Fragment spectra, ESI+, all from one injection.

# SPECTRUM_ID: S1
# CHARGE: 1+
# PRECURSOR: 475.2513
201.0372; 27 / 251.1259; 16 / 295.1886; 19 / 315.1411; 33 (C13H24NaO7+) / 385.1831; 794 (C17H30NaO8+ (C4H10O2 lost))
399.1987; 53 (C18H32NaO8+ (C3H8O2 lost)) / 457.2404; 253 (C21H38NaO9+ (H2O lost)) / 475.2526; 999 (precursor)
ID: Best ion formula, uncertain: C21H40NaO10+. This ion alone may not settle the call. Retention time: 255 s.

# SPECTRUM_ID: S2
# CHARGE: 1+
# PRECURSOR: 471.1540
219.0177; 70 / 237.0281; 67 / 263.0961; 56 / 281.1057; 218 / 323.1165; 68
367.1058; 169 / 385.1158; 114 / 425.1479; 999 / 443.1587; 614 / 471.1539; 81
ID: Precursor loses CO to 443.1587, CH2O2 to 425.1479. No confident formula. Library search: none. Retention time: 234 s.

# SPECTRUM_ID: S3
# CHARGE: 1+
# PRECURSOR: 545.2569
107.0465; 12 / 201.0365; 29 (C6H10NaO6+) / 203.0526; 25 (C6H12NaO6+) / 251.7730; 12 / 365.1938; 157 (C18H30NaO6+)
367.2089; 312 (C18H32NaO6+) / 545.2575; 999 (precursor)
ID: Best ion formula, uncertain: C24H42NaO12+. Retention time: 262 s.

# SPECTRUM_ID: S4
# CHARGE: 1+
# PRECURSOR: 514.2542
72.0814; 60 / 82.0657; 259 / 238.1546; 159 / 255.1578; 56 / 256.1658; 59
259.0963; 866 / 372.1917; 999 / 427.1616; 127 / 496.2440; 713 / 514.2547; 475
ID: Precursor loses H2O to 496.2440. Candidate ion formulas, none certain: C27H36N3O7+ (75% of fragment height). The first would be C27H35N3O7 as [M+H]+. If C27H36N3O7+: fragments: 496.2440 C27H34N3O6+, 372.1917 C20H26N3O4+, 259.0963 C15H15O4+, 256.1658 C12H22N3O3+, 238.1546 C12H20N3O2+, 82.0657 C5H8N+, 72.0814 C4H10N+. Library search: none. Retention time: 227 s.

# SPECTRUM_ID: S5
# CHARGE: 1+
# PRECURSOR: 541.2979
123.1167; 24 (C9H15+) / 137.0598; 35 (C8H9O2+) / 219.1014; 401 (C13H15O3+) / 220.1048; 388 / 221.1897; 27 (C15H25O+)
239.2001; 62 (C15H27O2+) / 307.2630; 36 (C20H35O2+) / 361.2346; 63 (C20H34NaO4+) / 363.2502; 179 (C20H36NaO4+) / 541.2978; 999 (precursor)
ID: Ion C26H46NaO10+, likely [M+Na]+ of C26H46O10; structure open. A better scan would help confirm this. Retention time: 265 s.

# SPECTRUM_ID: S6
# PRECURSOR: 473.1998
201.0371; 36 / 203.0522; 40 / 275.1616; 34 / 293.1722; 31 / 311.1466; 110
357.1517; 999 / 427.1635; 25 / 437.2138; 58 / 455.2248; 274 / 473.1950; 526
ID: Precursor loses C6H10O5 to 311.1466. Candidate ion formulas, none certain: C20H34NaO11+ (75% of fragment height). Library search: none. Retention time: 266 s.

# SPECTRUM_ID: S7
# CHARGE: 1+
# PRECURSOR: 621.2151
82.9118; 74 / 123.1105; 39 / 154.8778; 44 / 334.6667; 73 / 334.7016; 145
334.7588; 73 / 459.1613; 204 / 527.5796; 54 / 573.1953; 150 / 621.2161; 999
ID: Best ion formula, uncertain: C28H38NaO14+. Retention time: 222 s.

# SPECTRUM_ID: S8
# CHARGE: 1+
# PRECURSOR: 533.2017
161.0597; 118 (C10H9O2+) / 167.0702; 999 (C9H11O3+) / 175.0753; 256 (C11H11O2+) / 187.0753; 308 (C12H11O2+) / 191.0702; 130 (C11H11O3+)
281.1172; 101 (C18H17O3+) / 309.1120; 152 (C19H17O4+) / 321.1119; 130 (C20H17O4+) / 341.1381; 312 (C20H21O5+) / 353.1379; 145 (C21H21O5+)
ID: Tentatively COc1cc(C2Oc3c(OC)cc(C=CCO)cc3C2COC2OC(CO)C(O)C(O)C2O)cc(OC)c1O or a related isomer (C27H34O12, [M+H-H2O]+). Retention time: 265 s.

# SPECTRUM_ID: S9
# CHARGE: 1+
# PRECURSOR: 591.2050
175.0365; 38 (C8H8NaO3+) / 219.0622; 44 (C10H12NaO4+) / 232.0707; 149 (C11H13NaO4+•) / 337.0893; 20 (C14H18NaO8+) / 351.1046; 142 (C15H20NaO8+)
363.1052; 21 (C16H20NaO8+) / 365.1203; 93 (C16H22NaO8+) / 381.1138; 28 / 429.1522; 114 (C21H26NaO8+) / 591.2040; 999 (precursor)
ID: Tentatively Citrusin B, COc1cc(C(O)C(CO)Oc2c(OC)cc(C=CCO)cc2OC)ccc1OC1OC(CO)C(O)C(O)C1O or a related isomer (C27H36O13, [M+Na]+). Likely class: Lignan glycosides. Retention time: 256 s.
Structure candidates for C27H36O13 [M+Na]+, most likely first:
  Citrusin B, COc1cc(C(O)C(CO)Oc2c(OC)cc(C=CCO)cc2OC)ccc1OC1OC(CO)C(O)C(O)C1O, p=61%
  other, p=39%

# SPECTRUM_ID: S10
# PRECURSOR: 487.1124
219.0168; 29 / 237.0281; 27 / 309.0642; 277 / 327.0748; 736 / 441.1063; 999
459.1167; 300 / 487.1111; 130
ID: Reads as metal adduct ion. Retention time: 230 s.

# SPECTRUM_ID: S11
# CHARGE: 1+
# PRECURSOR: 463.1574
101.8756; 27 / 147.9636; 28 (C3O7+•) / 205.0466; 162 (C9H10NaO4+) / 208.0823; 29 / 266.0753; 114 (C11H15NaO6+•)
334.6697; 62 / 334.7074; 73 / 334.7676; 38 / 367.1840; 34 / 463.1570; 999 (precursor)
ID: Tentatively COc1cc(C(O)C(CO)Oc2c(OC)cc(C(O)C(O)CO)cc2OC)ccc1O (C21H28O10, [M+Na]+). A better scan would help confirm this. Retention time: 215 s.
Structure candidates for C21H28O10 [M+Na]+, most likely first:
  COc1cc(C(O)C(CO)Oc2c(OC)cc(C(O)C(O)CO)cc2OC)ccc1O, p=55%
  other, p=45%

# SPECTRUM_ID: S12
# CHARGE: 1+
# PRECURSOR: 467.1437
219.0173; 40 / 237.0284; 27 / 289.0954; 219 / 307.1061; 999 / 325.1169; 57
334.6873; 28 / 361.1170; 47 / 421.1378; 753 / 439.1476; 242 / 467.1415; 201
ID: Reads as metal adduct ion. Retention time: 240 s.

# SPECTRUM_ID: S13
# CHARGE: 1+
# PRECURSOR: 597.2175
167.0701; 569 (C9H11O3+) / 181.0494; 574 (C9H9O4+) / 187.0755; 109 (C12H11O2+) / 219.1017; 115 (C13H15O3+) / 221.0808; 106 (C12H13O4+)
233.0806; 719 (C13H13O4+) / 263.0913; 342 (C14H15O5+) / 387.1436; 207 (C21H23O7+) / 399.1442; 196 (C22H23O7+) / 417.1541; 999 (C22H25O8+)
ID: Tentatively COc1cc(C(=O)C2COC(c3cc(OC)c(OC4OC(CO)C(O)C(O)C4O)c(OC)c3)C2CO)cc(OC)c1O or a related isomer (C28H36O14, [M+H]+). Retention time: 264 s.

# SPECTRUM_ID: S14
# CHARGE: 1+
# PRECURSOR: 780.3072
149.0594; 69 (C9H9O2+) / 177.0545; 448 (C10H9O3+) / 181.0860; 98 (C10H13O3+) / 207.0655; 68 (C11H11O4+) / 209.0807; 999 (C11H13O4+)
325.1070; 61 (C19H17O5+) / 353.1011; 175 (C20H17O6+) / 371.1120; 93 (C20H19O7+) / 385.1284; 220 (C21H21O7+) / 403.1369; 102
ID: Best ion formula, uncertain: C37H50NO17+. Retention time: 285 s.

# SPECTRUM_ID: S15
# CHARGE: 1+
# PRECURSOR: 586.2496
93.0340; 40 / 121.0649; 24 / 149.0597; 118 (C9H9O2+) / 153.0910; 51 (C9H13O2+) / 161.0597; 61 (C10H9O2+)
177.0545; 174 (C10H9O3+) / 181.0858; 191 (C10H13O3+) / 191.0702; 107 (C11H11O3+) / 193.0859; 64 (C11H13O3+) / 209.0807; 999 (C11H13O4+)
ID: Tentatively Citrusin B, COc1cc(C(O)C(CO)Oc2c(OC)cc(C=CCO)cc2OC)ccc1OC1OC(CO)C(O)C(O)C1O or a related isomer (C27H36O13, [M+NH4]+). Retention time: 247 s.
Structure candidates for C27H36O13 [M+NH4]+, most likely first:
  Citrusin B, COc1cc(C(O)C(CO)Oc2c(OC)cc(C=CCO)cc2OC)ccc1OC1OC(CO)C(O)C(O)C1O, p=30%
  Guaiacylglycerol beta-sinapyl ether 7-O-glucoside, COc1cc(C(OC2OC(CO)C(O)C(O)C2O)C(CO)Oc2c(OC)cc(C=CCO)cc2OC)ccc1O, p=11%
  COc1cc(C(O)C(CO)Oc2c(OC)cc(C=CCOC3OC(CO)C(O)C(O)C3O)cc2OC)ccc1O, p=3%
  other, p=56%

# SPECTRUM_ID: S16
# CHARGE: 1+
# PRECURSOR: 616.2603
167.0702; 542 (C9H11O3+) / 205.0856; 331 (C12H13O3+) / 217.0863; 437 (C13H13O3+) / 219.1014; 159 (C13H15O3+) / 247.0960; 328 (C14H15O4+)
330.1091; 134 (C18H18O6+•) / 351.1225; 165 / 371.1494; 207 / 383.1488; 999 / 401.1589; 516
ID: Ion C28H42NO14+, likely [M+NH4]+ of C28H38O14; structure open. Likely class: Lignan glycosides. Retention time: 215 s.

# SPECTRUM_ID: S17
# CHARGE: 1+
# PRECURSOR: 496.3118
71.0498; 152 (C4H7O+) / 107.0857; 166 (C8H11+) / 125.0962; 497 (C8H13O+) / 133.1011; 208 (C10H13+) / 143.1067; 999 (C8H15O2+)
167.1431; 331 (C11H19O+) / 219.1741; 543 (C15H23O+) / 237.1843; 146 (C15H25O2+) / 425.1686; 136 / 479.2180; 125
ID: Best ion formula, uncertain: C23H46NO10+. This ion alone may not settle the call. Retention time: 244 s.

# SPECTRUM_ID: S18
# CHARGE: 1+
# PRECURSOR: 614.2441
167.0701; 847 (C9H11O3+) / 181.0493; 333 (C9H9O4+) / 221.0808; 110 (C12H13O4+) / 233.0807; 378 (C13H13O4+) / 235.0961; 360 (C13H15O4+)
251.0910; 211 (C13H15O5+) / 263.0911; 157 (C14H15O5+) / 387.1433; 135 (C21H23O7+) / 399.1430; 152 / 417.1540; 999 (C22H25O8+)
ID: Tentatively COc1cc(C(=O)C2COC(c3cc(OC)c(OC4OC(CO)C(O)C(O)C4O)c(OC)c3)C2CO)cc(OC)c1O or a related isomer (C28H36O14, [M+NH4]+). Retention time: 260 s.

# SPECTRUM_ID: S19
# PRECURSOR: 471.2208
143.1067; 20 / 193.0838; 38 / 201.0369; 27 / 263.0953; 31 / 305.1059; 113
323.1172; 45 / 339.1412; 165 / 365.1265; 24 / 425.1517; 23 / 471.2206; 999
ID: The ion is C21H36NaO10+. A better scan would help confirm this. Retention time: 244 s.

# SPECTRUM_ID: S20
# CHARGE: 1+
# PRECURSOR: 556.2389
131.0492; 629 (C9H7O+) / 137.0597; 614 (C8H9O2+) / 151.0753; 226 (C9H11O2+) / 161.0597; 999 (C10H9O2+) / 163.0753; 713 (C10H11O2+)
175.0752; 250 (C11H11O2+) / 179.0702; 425 (C10H11O3+) / 187.0751; 169 (C12H11O2+) / 205.0859; 179 (C12H13O3+) / 311.1275; 208
ID: Tentatively COc1cc(C(OC2OC(CO)C(O)C(O)C2O)C(CO)Oc2ccc(C=CCO)cc2OC)ccc1O or a related isomer (C26H34O12, [M+NH4]+). Retention time: 228 s.
Structure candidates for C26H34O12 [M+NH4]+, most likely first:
  Citrusin A, COc1cc(C=CCO)ccc1OC(CO)C(O)c1ccc(OC2OC(CO)C(O)C(O)C2O)c(OC)c1, p=30%
  COc1ccc(C(OC2OC(CO)C(O)C(O)C2O)C(CO)Oc2ccc(C=CCO)cc2OC)cc1O, p=13%
  COc1cc(C(OC2OC(CO)C(O)C(O)C2O)C(CO)Oc2ccc(C=CCO)cc2OC)ccc1O, p=11%
  COc1cc(C(O)C(CO)Oc2ccc(C=CCOC3OC(CO)C(O)C(O)C3O)cc2OC)ccc1O, p=7%
  COc1cc(C(O)C(COC2OC(CO)C(O)C(O)C2O)Oc2ccc(C=CCO)cc2OC)ccc1O, p=7%
  other, p=32%

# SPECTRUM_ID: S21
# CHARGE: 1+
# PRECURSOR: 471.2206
141.0522; 152 (C5H10NaO3+) / 201.0370; 58 (C6H10NaO6+) / 203.0524; 93 (C6H12NaO6+) / 223.0939; 487 (C10H16NaO4+) / 291.1040; 32
291.1564; 118 (C15H24NaO4+) / 293.1721; 999 (C15H26NaO4+) / 353.1565; 47 (C16H26NaO7+) / 401.1235; 60 / 425.1498; 47
ID: Ion C21H36NaO10+, likely [M+Na]+ of C21H36O10; structure open. A better scan would help confirm this. Retention time: 276 s.

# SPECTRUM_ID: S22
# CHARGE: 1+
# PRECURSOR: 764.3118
153.0546; 999 (C8H9O3+) / 167.0701; 74 (C9H11O3+) / 247.0964; 120 (C14H15O4+) / 307.0965; 160 (C19H15O4+) / 325.1068; 730 (C19H17O5+)
339.1224; 444 (C20H19O5+) / 351.1223; 75 (C21H19O5+) / 357.1330; 961 (C20H21O6+) / 369.1332; 126 (C21H21O6+) / 387.1438; 76 (C21H23O7+)
ID: Tentatively COc1cc(C(O)C(CO)Oc2c(OC)cc(C3Oc4c(OC)cc(C=CCO)cc4C3COC3OC(CO)C(O)C(O)C3O)cc2OC)ccc1O or a related isomer (C37H46O16, [M+NH4]+). Retention time: 280 s.
Structure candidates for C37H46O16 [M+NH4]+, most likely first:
  COc1cc(C(O)C(CO)Oc2c(OC)cc(C3Oc4c(OC)cc(C=CCO)cc4C3COC3OC(CO)C(O)C(O)C3O)cc2OC)ccc1O, p=13%
  COc1cc(C(O)C(CO)Oc2c(OC)cc(C3Oc4c(OC)cc(C=CCO)cc4C3CO)cc2OC)ccc1OC1OC(CO)C(O)C(O)C1O (in silico), p=3%
  other, p=84%

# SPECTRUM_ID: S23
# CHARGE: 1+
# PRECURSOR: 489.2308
201.0368; 175 (C6H10NaO6+) / 203.0530; 81 (C6H12NaO6+) / 273.0942; 182 (C10H18NaO7+) / 317.1206; 354 (C12H22NaO8+) / 339.1411; 227 (C15H24NaO7+)
373.1466; 999 (C15H26NaO9+) / 443.1112; 52 / 453.2108; 52 / 471.2198; 205 (C21H36NaO10+ (H2O lost)) / 489.2292; 720 (precursor)
ID: Ion C21H38NaO11+, likely [M+Na]+ of C21H38O11; structure open. Retention time: 230 s.

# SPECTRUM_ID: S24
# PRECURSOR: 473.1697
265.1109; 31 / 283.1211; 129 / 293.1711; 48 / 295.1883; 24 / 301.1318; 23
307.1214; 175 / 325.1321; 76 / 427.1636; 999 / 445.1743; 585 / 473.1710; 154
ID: Precursor loses CO to 445.1743, CH2O2 to 427.1636. Candidate ion formulas, none certain: C19H29N4O8S+ (89% of fragment height). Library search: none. Retention time: 225 s.

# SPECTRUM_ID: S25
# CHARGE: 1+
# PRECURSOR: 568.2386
167.0701; 999 (C9H11O3+) / 175.0752; 231 (C11H11O2+) / 179.0701; 141 (C10H11O3+) / 187.0752; 127 (C12H11O2+) / 191.0701; 141 (C11H11O3+)
309.1118; 103 (C19H17O4+) / 341.1380; 257 (C20H21O5+) / 353.1378; 100 / 359.1483; 139 (C20H23O6+) / 371.1484; 127 (C21H23O6+)
ID: Tentatively Scorzonoside, COc1cc(C2Oc3c(OC)cc(C=CCO)cc3C2CO)cc(OC)c1OC1OC(CO)C(O)C(O)C1O or a related isomer (C27H34O12, [M+NH4]+). Likely class: 2-arylbenzofuran flavonoids. Retention time: 264 s.
Structure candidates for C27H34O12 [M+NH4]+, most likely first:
  Scorzonoside, COc1cc(C2Oc3c(OC)cc(C=CCO)cc3C2CO)cc(OC)c1OC1OC(CO)C(O)C(O)C1O, p=13%
  COc1cc(C2Oc3c(OC)cc(C=CCO)cc3C2COC2OC(CO)C(O)C(O)C2O)cc(OC)c1O, p=4%
  other, p=83%

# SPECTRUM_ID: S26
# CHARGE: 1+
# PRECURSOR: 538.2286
137.0597; 999 (C8H9O2+) / 161.0596; 257 (C10H9O2+) / 175.0753; 414 (C11H11O2+) / 187.0754; 97 (C12H11O2+) / 279.1014; 207 (C18H15O3+)
291.1011; 76 (C19H15O3+) / 311.1275; 554 (C19H19O4+) / 323.1276; 192 / 329.1383; 80 (C19H21O5+) / 341.1381; 149 (C20H21O5+)
ID: Tentatively COc1cc(C2Oc3c(OC)cc(C=CCO)cc3C2COC2OC(CO)C(O)C(O)C2O)ccc1O or a related isomer (C26H32O11, [M+NH4]+). Likely class: 2-arylbenzofuran flavonoids. Retention time: 264 s.
Structure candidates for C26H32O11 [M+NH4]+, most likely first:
  Dehydrodiconiferyl alcohol 4-O-beta-D-glucopyranoside, COc1cc(C2Oc3c(OC)cc(C=CCO)cc3C2CO)ccc1OC1OC(CO)C(O)C(O)C1O, p=30%
  COc1cc(C2Oc3c(OC)cc(C=CCO)cc3C2COC2OC(CO)C(O)C(O)C2O)ccc1O, p=5%
  COc1cc(C2Oc3c(OC)cc(C=CCOC4OC(CO)C(O)C(O)C4O)cc3C2CO)ccc1O, p=5%
  other, p=60%

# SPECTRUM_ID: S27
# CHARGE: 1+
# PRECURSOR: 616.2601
93.0340; 33 / 121.0649; 23 / 149.0596; 104 (C9H9O2+) / 153.0909; 55 (C9H13O2+) / 161.0596; 157 (C10H9O2+)
177.0544; 150 (C10H9O3+) / 181.0859; 167 (C10H13O3+) / 191.0702; 163 (C11H11O3+) / 193.0858; 170 (C11H13O3+) / 209.0807; 999 (C11H13O4+)
ID: Tentatively COc1cc(C=CCO)cc(OC)c1OC(CO)C(O)c1cc(OC)c(OC2OC(CO)C(O)C(O)C2O)c(OC)c1 or a related isomer (C28H38O14, [M+NH4]+). Retention time: 249 s.
Structure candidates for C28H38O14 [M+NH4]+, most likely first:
  COc1cc(C=CCO)cc(OC)c1OC(CO)C(O)c1cc(OC)c(OC2OC(CO)C(O)C(O)C2O)c(OC)c1, p=11%
  COc1cc(C(O)C(COC2OC(CO)C(O)C(O)C2O)Oc2c(OC)cc(C=CCO)cc2OC)cc(OC)c1O, p=9%
  COc1cc(C(O)C(CO)Oc2c(OC)cc(C=CCOC3OC(CO)C(O)C(O)C3O)cc2OC)cc(OC)c1O, p=4%
  COc1cc(C(O)C(COC2C(O)OC(CO)C(O)C2O)Oc2c(OC)cc(C=CCO)cc2OC)cc(OC)c1O, p=3%
  other, p=73%

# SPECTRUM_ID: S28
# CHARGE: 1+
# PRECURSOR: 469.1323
71.0498; 24 (C4H7O+) / 125.0962; 25 (C8H13O+) / 133.1012; 25 (C10H13+) / 143.1069; 63 (C8H15O2+) / 144.1104; 39
219.1745; 31 (C15H23O+) / 220.1774; 80 / 317.0840; 158 (C11H18NaO9+) / 337.0912; 24 (C16H17O8+) / 469.1318; 999 (precursor)
ID: Ion C19H26NaO12+, likely [M+Na]+ of C19H26O12; structure open. A better scan would help confirm this. Retention time: 243 s.

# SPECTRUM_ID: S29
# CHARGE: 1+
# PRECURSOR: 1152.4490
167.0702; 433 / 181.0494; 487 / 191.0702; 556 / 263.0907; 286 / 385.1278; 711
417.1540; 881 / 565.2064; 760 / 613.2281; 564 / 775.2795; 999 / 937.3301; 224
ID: By mass alone: 167.0702 C9H11O3+. No confident formula. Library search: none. Retention time: 278 s.

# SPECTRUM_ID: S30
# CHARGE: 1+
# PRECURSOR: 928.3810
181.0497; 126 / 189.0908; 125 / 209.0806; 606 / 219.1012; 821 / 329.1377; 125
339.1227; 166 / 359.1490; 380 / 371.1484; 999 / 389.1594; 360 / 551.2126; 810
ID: No confident formula. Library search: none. Retention time: 241 s.

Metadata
Organism: Lithospermum caroliniense
Mass spectrometer: Orbitrap Fusion
Setting: botanical garden, adult live plants
Material: leaf
Title: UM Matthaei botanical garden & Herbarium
Keywords: Plant peptides
MassIVE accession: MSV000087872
